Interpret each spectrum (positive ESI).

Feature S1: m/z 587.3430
{"x": [399.2374, 227.1252, 569.3236, 397.2235, 415.2340, 551.3206, 416.2303, 179.1035, 189.1159, 228.1254, 181.1240, 585.3711, 293.2083, 401.2269, 570.3527, 125.0965, 381.2266, 81.0330, 245.1287, 117.0647, 188.1076, 185.1124, 347.1870, 584.3218, 171.1029, 387.2301, 135.0825, 136.0750], "int": [1.00, 0.83, 0.70, 0.67, 0.53, 0.48, 0.45, 0.43, 0.38, 0.38, 0.37, 0.37, 0.36, 0.33, 0.33, 0.32, 0.32, 0.31, 0.31, 0.29, 0.28, 0.27, 0.27, 0.27, 0.26, 0.26, 0.25, 0.25], "assignment": ["C21H35O7+ loss of C9H16O4", "C12H19O4+", "", "C21H33O7+ loss of C9H18O4", "C21H35O8+ loss of C9H16O3", "C30H47O9+ loss of 2 H2O", "", "", "", "", "C11H17O2+", "", "C18H29O3+", "", "", "C8H13O+", "C21H33O6+", "C5H5O+", "", "", "", "", "", "", "C9H15O3+", "", "", ""]}
Ion formula probably C30H51O11+. Eluted at 336 s.

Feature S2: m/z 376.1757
{"x": [149.0611, 105.0333, 150.0603, 222.1599, 95.0825, 268.1676, 121.1044, 259.1878, 374.2107, 184.0706, 153.0759, 171.0877, 205.1148, 145.1033, 341.1433, 251.1618, 105.0703, 155.1030, 170.0266, 341.2089, 217.1395, 256.1318, 356.2323, 367.1816, 209.1560, 251.0987, 343.2610, 189.1304], "int": [1.00, 0.22, 0.20, 0.19, 0.18, 0.17, 0.15, 0.15, 0.15, 0.14, 0.14, 0.14, 0.14, 0.13, 0.13, 0.13, 0.12, 0.12, 0.12, 0.12, 0.11, 0.11, 0.10, 0.10, 0.10, 0.10, 0.10, 0.09], "assignment": ["C9H9O2+", "C7H5O+", "", "", "", "C18H22NO+ loss of C2H4O5", "", "", "", "", "C5H13O5+", "", "", "", "", "C15H23O3+ loss of C5H3NO3", "C8H9+", "", "", "", "", "C16H18NO2+ loss of C4H8O4", "", "", "C13H21O2+ loss of C7H5NO4", "", "", ""]}
Ion formula probably C20H26NO6+. Estimated probability 0.65. Eluted at 327 s.
Structure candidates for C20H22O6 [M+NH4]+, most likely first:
  Triethylene glycol dibenzoate, O=C(OCCOCCOCCOC(=O)c1ccccc1)c1ccccc1 (30%)
  something else (70%)

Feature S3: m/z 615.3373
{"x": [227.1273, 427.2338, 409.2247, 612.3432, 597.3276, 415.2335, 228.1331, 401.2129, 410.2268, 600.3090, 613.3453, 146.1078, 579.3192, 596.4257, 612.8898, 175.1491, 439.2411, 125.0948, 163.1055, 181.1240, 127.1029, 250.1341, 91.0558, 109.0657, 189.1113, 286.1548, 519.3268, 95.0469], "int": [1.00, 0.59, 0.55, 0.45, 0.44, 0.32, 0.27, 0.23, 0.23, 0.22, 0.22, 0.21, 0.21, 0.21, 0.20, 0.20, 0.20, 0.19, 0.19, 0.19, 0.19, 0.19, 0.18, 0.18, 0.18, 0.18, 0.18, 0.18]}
Losses from the precursor: H2O to 597.3276, 2 H2O to 579.3192. Candidate ion formulas, none certain: C31H51O12+ (73% of fragment height). If right, neutral C31H50O12, [M+H]+. Assuming C31H51O12+: main product ions: 597.3276 C31H49O11+, 579.3192 C31H47O10+, 519.3268 C30H47O7+, 427.2338 C22H35O8+, 415.2335 C21H35O8+, 409.2247 C22H33O7+, 401.2129 C20H33O8+, 227.1273 C12H19O4+, 189.1113 C9H17O4+, 181.1240 C11H17O2+, 175.1491 C13H19+, 125.0948 C8H13O+, 109.0657 C7H9O+, 91.0558 C7H7+. Eluted at 319 s.

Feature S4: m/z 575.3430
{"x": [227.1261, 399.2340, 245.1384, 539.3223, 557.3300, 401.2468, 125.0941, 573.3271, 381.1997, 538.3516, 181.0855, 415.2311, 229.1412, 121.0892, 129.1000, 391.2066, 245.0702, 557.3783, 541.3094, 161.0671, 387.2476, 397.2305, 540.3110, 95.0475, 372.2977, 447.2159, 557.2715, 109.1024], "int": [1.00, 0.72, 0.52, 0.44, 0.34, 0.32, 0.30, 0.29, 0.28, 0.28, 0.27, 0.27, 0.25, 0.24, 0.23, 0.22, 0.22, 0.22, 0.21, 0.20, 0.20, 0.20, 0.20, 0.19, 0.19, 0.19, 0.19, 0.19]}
Ion formula C29H51O11+; adduct and structure open. A better scan would help confirm this. Eluted at 311 s.

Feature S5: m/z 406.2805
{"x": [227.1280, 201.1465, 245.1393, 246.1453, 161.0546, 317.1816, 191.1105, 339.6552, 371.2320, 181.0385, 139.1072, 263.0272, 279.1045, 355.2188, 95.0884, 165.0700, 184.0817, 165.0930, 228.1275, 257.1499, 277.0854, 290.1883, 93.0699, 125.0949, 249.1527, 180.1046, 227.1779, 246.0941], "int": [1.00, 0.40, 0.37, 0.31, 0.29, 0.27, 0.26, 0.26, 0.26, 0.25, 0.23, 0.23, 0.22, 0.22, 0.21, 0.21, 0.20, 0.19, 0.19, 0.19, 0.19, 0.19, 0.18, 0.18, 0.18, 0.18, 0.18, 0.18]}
Ion formula probably C20H40NO7+. This ion alone may not settle the call. Some main peaks are unassigned, so the spectrum may be mixed. Eluted at 328 s.

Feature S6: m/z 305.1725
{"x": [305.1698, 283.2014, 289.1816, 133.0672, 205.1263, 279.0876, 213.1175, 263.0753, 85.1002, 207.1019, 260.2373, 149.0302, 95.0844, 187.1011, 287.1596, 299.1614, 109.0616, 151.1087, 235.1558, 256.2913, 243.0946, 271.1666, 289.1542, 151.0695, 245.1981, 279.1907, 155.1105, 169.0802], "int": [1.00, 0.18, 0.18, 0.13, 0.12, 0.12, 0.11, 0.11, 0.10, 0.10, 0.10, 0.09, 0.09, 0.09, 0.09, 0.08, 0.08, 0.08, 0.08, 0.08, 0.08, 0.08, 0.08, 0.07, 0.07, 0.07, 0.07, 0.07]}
Ion formula C16H26NaO4+; adduct and structure open. This ion alone may not settle the call. Eluted at 336 s.

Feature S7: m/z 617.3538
{"x": [415.2309, 227.1276, 585.3270, 397.2219, 245.1384, 567.3133, 379.2084, 617.3597, 189.1128, 586.3307, 171.1031, 603.3325, 615.3550, 615.3450, 599.3361, 125.0946, 549.3021, 305.1711, 429.2505, 416.2354, 95.0629, 157.0859, 398.2265, 457.2394, 143.1071, 568.3296, 615.3755, 97.1082], "int": [1.00, 0.65, 0.60, 0.59, 0.27, 0.26, 0.21, 0.21, 0.21, 0.20, 0.19, 0.15, 0.13, 0.10, 0.10, 0.10, 0.10, 0.09, 0.09, 0.08, 0.08, 0.08, 0.07, 0.07, 0.07, 0.07, 0.07, 0.07], "assignment": ["C21H35O8+", "C12H19O4+", "C30H49O11+ loss of CH4O", "C21H33O7+", "C12H21O5+", "C30H47O10+ loss of CH6O2", "C21H31O6+", "C31H53O12+ (precursor)", "C9H17O4+", "", "C9H15O3+", "C30H51O12+ loss of CH2", "", "", "C31H51O11+ loss of H2O", "C8H13O+", "C30H45O9+ loss of CH8O3", "", "C22H37O8+ loss of C9H16O4", "", "", "C8H13O3+", "", "C23H37O9+ loss of C8H16O3", "C8H15O2+", "", "", ""]}
Ion formula probably C31H53O12+. A better scan would help confirm this. Estimated probability 0.81. Eluted at 313 s.

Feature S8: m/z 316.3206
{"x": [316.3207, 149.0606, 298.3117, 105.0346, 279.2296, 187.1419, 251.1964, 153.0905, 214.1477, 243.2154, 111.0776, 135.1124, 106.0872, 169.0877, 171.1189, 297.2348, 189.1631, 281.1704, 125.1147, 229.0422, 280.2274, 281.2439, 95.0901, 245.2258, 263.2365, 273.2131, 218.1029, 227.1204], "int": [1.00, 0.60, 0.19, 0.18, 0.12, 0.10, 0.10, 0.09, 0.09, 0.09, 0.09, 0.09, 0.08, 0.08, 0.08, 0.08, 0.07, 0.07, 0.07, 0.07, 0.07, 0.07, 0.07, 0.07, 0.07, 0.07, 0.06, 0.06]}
Ion formula probably C19H42NO2+. Eluted at 333 s.

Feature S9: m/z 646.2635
{"x": [149.0606, 337.1055, 315.1245, 332.1511, 316.1266, 150.0636, 331.1895, 333.1542], "int": [1.00, 0.79, 0.48, 0.16, 0.11, 0.07, 0.04, 0.03], "assignment": ["C9H9O2+", "C20H17O5+", "C18H19O5+", "C18H22NO5+", "", "", "", ""]}
[2M+NH4]+ of C18H18O5; best candidate, uncertain: Diethylene glycol dibenzoate, O=C(OCCOCCOC(=O)c1ccccc1)c1ccccc1. This ion alone may not settle the call. Estimated probability 0.67. Eluted at 322 s.

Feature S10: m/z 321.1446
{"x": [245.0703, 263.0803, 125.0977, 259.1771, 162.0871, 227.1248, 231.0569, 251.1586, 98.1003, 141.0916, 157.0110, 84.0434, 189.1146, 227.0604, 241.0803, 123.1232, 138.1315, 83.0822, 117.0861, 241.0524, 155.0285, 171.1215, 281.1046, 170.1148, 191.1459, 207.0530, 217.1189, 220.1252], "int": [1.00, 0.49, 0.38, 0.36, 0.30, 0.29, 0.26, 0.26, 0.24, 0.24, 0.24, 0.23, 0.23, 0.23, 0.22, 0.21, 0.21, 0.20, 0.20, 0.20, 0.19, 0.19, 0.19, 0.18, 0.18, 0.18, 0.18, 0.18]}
Low-mass fragments fit 125.0977 C8H13O+. Eluted at 313 s.

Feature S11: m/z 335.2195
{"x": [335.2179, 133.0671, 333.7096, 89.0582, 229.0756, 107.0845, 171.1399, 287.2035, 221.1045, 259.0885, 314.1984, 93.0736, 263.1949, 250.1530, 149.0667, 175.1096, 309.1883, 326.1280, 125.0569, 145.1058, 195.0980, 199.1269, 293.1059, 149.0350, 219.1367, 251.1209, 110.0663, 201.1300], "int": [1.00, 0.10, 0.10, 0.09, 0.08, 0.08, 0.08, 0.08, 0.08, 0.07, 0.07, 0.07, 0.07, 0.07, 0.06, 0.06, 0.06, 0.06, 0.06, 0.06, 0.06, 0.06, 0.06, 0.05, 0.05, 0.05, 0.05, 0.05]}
Ion formula probably C18H32NaO4+. This ion alone may not settle the call. Eluted at 319 s.

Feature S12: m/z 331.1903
{"x": [149.0604, 331.1874, 295.2220, 105.0356, 150.0626, 315.1285, 141.1200, 277.2240, 181.1614, 263.1203, 117.0904, 81.0562, 106.0708, 143.1118, 315.2332, 143.0833, 173.1176, 193.0808, 265.2073, 94.0675, 217.1042, 267.0566, 325.7717, 150.9862, 164.0988, 141.0940, 235.1678, 237.2214], "int": [1.00, 0.12, 0.12, 0.11, 0.08, 0.08, 0.06, 0.05, 0.05, 0.05, 0.05, 0.05, 0.05, 0.05, 0.05, 0.04, 0.04, 0.04, 0.04, 0.04, 0.04, 0.04, 0.04, 0.04, 0.04, 0.03, 0.03, 0.03], "assignment": ["C9H9O2+ loss of C11H18O2", "C20H27O4+ (precursor)", "", "", "", "", "", "", "", "", "C6H13O2+", "", "", "", "", "", "C9H17O3+ loss of C11H10O", "", "", "", "", "", "", "", "", "", "", ""]}
Ion formula probably C20H27O4+. Estimated probability 0.54. Eluted at 321 s.

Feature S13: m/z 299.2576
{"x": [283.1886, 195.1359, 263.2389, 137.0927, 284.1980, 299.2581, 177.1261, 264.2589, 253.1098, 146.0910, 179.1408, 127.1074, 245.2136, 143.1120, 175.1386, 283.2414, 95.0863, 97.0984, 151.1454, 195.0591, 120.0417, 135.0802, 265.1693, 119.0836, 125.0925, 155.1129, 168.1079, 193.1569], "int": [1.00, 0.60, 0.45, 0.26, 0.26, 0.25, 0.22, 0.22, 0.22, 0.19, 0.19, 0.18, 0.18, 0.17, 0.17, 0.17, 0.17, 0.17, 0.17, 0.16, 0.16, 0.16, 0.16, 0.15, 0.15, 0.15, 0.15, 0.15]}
Ion formula probably C18H35O3+. Some main peaks are unassigned, so the spectrum may be mixed. Eluted at 335 s.

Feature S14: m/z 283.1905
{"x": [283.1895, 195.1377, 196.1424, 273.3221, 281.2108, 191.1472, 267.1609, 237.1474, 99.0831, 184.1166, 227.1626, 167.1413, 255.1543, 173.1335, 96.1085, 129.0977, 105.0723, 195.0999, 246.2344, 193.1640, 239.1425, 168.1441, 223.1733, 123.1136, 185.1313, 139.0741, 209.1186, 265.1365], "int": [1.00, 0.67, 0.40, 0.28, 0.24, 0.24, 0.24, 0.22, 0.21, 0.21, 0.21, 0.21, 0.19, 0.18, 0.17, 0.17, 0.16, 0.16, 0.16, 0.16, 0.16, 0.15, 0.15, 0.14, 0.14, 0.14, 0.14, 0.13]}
Ion formula C16H27O4+; adduct and structure open. A better scan would help confirm this. Eluted at 335 s.

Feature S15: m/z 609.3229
{"x": [609.3237, 437.2137, 607.3458, 227.1376, 606.3698, 438.1987, 421.2199, 422.2159, 591.3718, 265.1447, 428.2383, 607.3978, 183.1062, 588.3272, 228.1290, 353.2355, 451.2256, 161.0948, 175.1517, 573.2480, 401.2674, 367.2275, 416.2242, 449.2649, 155.0708, 189.1061, 209.0812, 243.1628], "int": [1.00, 0.23, 0.21, 0.14, 0.10, 0.08, 0.08, 0.08, 0.08, 0.07, 0.07, 0.07, 0.07, 0.07, 0.07, 0.07, 0.07, 0.06, 0.06, 0.06, 0.06, 0.06, 0.06, 0.06, 0.06, 0.06, 0.06, 0.06], "assignment": ["C30H50NaO11+ (precursor)", "", "", "", "", "", "", "", "", "C15H21O4+", "", "", "", "", "", "C20H33O5+", "C22H36NaO8+ loss of C8H14O3", "", "", "", "", "C22H32NaO3+", "", "", "C8H11O3+", "", "C11H13O4+", ""]}
Ion formula probably C30H50NaO11+. Eluted at 335 s.

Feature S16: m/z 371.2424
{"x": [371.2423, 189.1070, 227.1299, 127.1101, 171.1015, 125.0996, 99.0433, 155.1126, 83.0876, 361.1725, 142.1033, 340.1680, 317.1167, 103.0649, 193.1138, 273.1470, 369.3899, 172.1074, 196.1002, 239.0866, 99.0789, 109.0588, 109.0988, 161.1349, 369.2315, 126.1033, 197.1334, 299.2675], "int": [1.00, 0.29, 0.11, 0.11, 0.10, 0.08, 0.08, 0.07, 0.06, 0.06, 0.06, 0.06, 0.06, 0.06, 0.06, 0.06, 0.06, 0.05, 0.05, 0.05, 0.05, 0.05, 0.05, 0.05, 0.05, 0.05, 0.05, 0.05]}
Ion formula probably C20H35O6+. This ion alone may not settle the call. Eluted at 332 s.

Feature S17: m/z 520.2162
{"x": [149.0586, 193.0867, 503.1952, 293.1005, 487.3376, 518.3263, 184.0569, 170.1044, 133.1015, 517.3085, 235.1146, 245.1416, 301.0101, 337.1316, 360.2747, 157.0759, 306.2360, 209.1328, 229.1176, 314.3004, 505.2722, 255.1763, 151.0743, 194.1310, 237.1570, 261.1148, 297.1116, 313.2099], "int": [1.00, 0.39, 0.37, 0.36, 0.31, 0.30, 0.29, 0.26, 0.25, 0.25, 0.24, 0.24, 0.24, 0.24, 0.24, 0.24, 0.24, 0.23, 0.23, 0.23, 0.23, 0.22, 0.22, 0.22, 0.22, 0.22, 0.22, 0.22], "assignment": ["C9H9O2+", "C11H13O3+", "C26H31O10+ loss of NH3", "C15H17O6+", "", "", "", "", "C10H13+", "", "C17H15O+", "", "", "", "", "", "", "C16H17+", "", "", "", "C18H23O+", "C9H11O2+", "", "", "", "C18H17O4+", ""]}
Ion formula probably C26H34NO10+. The call may need more than this one scan. Estimated probability 0.54. Eluted at 334 s.

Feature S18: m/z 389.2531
{"x": [371.2422, 227.1268, 245.1368, 201.1480, 372.2505, 171.0978, 228.1340, 125.0969, 98.1080, 196.0974, 387.2863, 165.0515, 202.1544, 184.1108, 233.1227, 245.1670, 189.1137, 201.1126, 229.1293, 170.1198, 227.0571, 274.1485, 370.3129, 127.0757, 181.1290, 386.2036, 387.2509, 322.9486], "int": [1.00, 0.52, 0.51, 0.41, 0.26, 0.19, 0.16, 0.16, 0.15, 0.15, 0.13, 0.13, 0.13, 0.12, 0.12, 0.12, 0.11, 0.11, 0.11, 0.10, 0.10, 0.10, 0.10, 0.10, 0.10, 0.10, 0.10, 0.09], "assignment": ["C20H35O6+ loss of H2O", "C12H19O4+ loss of C8H18O3", "C12H21O5+ loss of C8H16O2", "C11H21O3+ loss of C9H16O4", "", "", "", "C8H13O+", "", "", "", "", "", "", "", "", "C9H17O4+", "C10H17O4+ loss of C10H20O3", "", "", "", "", "", "C7H11O2+", "", "", "", ""]}
Ion formula probably C20H37O7+. Eluted at 332 s.

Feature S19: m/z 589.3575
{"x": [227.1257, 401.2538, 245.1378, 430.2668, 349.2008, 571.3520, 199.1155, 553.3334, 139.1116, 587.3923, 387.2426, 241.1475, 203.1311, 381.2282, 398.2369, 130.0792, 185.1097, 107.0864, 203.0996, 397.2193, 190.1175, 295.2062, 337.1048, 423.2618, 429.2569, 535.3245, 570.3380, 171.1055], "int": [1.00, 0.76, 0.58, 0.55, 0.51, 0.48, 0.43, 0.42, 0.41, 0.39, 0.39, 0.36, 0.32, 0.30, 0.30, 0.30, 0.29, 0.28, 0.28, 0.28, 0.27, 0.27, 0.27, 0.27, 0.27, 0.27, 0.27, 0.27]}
Losses from the precursor: H2O to 571.3520, 2 H2O to 553.3334, 3 H2O to 535.3245. Low-mass fragments fit 107.0864 C8H11+. Eluted at 321 s.

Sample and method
Mass spectrometer: maXis
Run type: blank
Method: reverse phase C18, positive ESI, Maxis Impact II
Title: Lululemon clothes study
